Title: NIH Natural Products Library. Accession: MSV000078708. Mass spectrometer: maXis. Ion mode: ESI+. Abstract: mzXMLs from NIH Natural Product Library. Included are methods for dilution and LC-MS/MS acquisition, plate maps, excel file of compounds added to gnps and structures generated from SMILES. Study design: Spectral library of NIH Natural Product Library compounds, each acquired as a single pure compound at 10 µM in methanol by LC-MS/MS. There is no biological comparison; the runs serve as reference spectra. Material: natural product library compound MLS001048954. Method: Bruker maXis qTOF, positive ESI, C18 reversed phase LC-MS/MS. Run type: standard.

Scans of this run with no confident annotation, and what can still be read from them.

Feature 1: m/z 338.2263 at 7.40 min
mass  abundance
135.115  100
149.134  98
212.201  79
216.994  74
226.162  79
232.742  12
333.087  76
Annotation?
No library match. Formula candidates: C18H32N3OS+ (score 0.33, explains 64%). Small ions: 149.134 C11H17+.

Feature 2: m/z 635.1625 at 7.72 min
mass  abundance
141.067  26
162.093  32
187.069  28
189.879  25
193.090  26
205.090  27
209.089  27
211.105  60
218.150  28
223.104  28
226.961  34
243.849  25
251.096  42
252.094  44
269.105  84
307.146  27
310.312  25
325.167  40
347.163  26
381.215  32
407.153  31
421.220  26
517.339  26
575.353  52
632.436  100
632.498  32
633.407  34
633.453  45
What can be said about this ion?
Ion formula probably C27H32NaO16+. This scan alone may not settle the call. Much of the strong signal is not assigned to this ion.

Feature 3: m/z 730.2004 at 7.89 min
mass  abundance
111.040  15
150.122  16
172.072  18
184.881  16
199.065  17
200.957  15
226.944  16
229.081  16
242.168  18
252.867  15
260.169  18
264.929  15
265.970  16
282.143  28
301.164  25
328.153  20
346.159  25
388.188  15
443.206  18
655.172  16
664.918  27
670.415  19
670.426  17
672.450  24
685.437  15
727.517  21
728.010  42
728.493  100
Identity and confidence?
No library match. Formula: undetermined. Losses from the precursor: C2H5NO2 to 655.172. Small ions: 150.122 C5H16N3O2+.

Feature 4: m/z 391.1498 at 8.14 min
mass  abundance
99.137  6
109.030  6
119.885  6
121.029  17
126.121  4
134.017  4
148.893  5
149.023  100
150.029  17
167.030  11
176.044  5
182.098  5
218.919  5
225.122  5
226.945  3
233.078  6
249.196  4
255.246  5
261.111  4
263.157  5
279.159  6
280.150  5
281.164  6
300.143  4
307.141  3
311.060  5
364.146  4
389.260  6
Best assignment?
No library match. Formula candidates: C19H23N2O7+ (score 0.29, explains 68%).

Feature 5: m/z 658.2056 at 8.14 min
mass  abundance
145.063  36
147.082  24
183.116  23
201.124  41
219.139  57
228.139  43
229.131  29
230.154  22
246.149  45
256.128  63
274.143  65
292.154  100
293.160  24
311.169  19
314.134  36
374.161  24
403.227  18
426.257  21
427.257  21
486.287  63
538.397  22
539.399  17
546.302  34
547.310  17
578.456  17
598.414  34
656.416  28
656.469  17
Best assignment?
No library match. Formula: undetermined.

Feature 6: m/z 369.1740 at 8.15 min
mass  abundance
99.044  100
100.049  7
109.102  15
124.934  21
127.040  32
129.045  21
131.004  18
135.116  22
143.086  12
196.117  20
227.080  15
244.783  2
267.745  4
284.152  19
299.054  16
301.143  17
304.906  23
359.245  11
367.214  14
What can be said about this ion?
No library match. Formula candidates: C20H25N4OS+ (score 0.18, explains 65%). Small ions: 109.102 C8H13+.

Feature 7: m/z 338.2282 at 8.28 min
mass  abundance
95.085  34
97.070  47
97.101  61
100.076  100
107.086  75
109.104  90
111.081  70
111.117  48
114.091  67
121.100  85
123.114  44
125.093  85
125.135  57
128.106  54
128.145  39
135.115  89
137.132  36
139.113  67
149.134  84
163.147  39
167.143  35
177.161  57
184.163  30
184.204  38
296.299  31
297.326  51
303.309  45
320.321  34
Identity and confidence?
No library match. Formula: undetermined. Small ions: 149.134 C11H17+, 128.145 C8H18N+, 111.117 C8H15+, 107.086 C8H11+, 97.101 C7H13+.

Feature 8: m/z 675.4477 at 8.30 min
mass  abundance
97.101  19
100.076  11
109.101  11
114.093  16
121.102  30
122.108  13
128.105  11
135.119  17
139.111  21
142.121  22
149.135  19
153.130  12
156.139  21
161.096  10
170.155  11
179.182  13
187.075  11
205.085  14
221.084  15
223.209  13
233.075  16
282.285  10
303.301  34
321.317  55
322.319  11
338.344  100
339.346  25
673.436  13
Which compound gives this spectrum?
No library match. Formula: undetermined. Small ions: 149.135 C11H17+, 114.093 C6H12NO+, 97.101 C7H13+.

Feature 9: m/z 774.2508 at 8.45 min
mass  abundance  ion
139.040  26  C7H7O3+
169.093  27
225.125  28  C16H17O+
226.948  60
232.158  27
242.156  27  C16H20NO+
243.129  29
260.178  38
270.145  100
277.112  31
286.172  28
288.157  45
298.154  33  C11H24NO8+
306.160  49
316.153  32  C18H22NO4+
332.155  35  C11H26NO10+
334.164  45
428.202  26
486.276  34
542.352  49
546.308  32
602.358  49
655.486  46
662.387  38
712.492  34
714.491  36
715.492  65
772.497  49
Annotation?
Ion formula probably C33H44NO20+. This scan alone may not settle the call. Estimated probability 0.71.

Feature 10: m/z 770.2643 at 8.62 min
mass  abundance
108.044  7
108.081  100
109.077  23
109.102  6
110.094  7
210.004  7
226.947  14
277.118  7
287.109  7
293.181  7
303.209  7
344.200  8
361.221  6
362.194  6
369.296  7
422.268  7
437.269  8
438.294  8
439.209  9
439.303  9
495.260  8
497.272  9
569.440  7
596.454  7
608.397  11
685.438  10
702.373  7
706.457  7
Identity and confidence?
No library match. Formula: undetermined. Small ions: 109.102 C8H13+, 109.077 C6H9N2+.

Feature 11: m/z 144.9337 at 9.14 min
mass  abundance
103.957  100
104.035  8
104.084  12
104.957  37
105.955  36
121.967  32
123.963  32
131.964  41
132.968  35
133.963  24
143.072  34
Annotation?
Reads as inorganic or metal-containing ion. This scan alone may not settle the call. Estimated probability 0.70.
